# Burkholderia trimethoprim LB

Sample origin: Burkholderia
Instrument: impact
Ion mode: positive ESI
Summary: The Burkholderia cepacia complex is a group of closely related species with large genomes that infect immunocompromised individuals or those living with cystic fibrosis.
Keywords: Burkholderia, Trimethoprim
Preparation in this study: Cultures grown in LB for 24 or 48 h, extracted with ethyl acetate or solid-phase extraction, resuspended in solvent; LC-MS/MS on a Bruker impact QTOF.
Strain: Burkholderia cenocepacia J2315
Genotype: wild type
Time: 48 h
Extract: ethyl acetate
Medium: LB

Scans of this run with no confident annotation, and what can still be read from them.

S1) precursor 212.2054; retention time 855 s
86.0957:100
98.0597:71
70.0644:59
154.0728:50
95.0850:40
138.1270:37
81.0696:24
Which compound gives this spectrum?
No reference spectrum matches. No confident formula.

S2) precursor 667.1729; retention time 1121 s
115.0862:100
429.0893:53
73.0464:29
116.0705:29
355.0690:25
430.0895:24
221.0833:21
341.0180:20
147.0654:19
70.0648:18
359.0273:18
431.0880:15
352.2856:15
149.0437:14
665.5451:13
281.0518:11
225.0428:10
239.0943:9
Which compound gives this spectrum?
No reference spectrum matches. No confident formula. Fragments with one fitting formula: 116.0705 C5H10NO2+, 115.0862 C5H11N2O+, 70.0648 C4H8N+.

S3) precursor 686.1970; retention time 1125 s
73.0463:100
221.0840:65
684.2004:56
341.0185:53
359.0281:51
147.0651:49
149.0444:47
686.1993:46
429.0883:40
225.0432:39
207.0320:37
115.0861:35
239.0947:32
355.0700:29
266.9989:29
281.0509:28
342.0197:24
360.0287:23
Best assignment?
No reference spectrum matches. No confident formula. Fragments with one fitting formula: 149.0444 C5H9O5+, 147.0651 C6H11O4+, 115.0861 C5H11N2O+.

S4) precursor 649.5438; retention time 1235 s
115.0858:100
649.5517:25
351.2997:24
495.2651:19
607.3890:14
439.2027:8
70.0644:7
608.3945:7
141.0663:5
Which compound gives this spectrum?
Ion C39H73N2O5+, likely [M+H]+ of C39H72N2O5; structure open. Likely class: Carboxylic acids and derivatives. (p = 0.89).
Ranked candidates for C39H72N2O5 [M+H]+: CCCCCCC=CCCCCCCCCC(O)C(=O)OC(CCCCCCCCCCCCC)CC(=O)NC1CCCNC1=O, p=48%; CCCCCC=CCC=CCCCCCCCC(=O)OC(CCCCCCCC)CCCCCCC(=O)NC(CCCN)C(=O)O, p=6%; CCCCCCCCCCCCCC(CC(=O)NC1CCCN=C1O)OC(=O)CCCCCCCC=CCC(O)CCCCCC (in silico), p=5%; something else, p=41%
Annotated peaks: 649.5517 = C39H73N2O5+ precursor; 351.2997 = C21H39N2O2+; 141.0663 = C6H9N2O2+; 115.0858 = C5H11N2O+; 70.0644 = C4H8N+
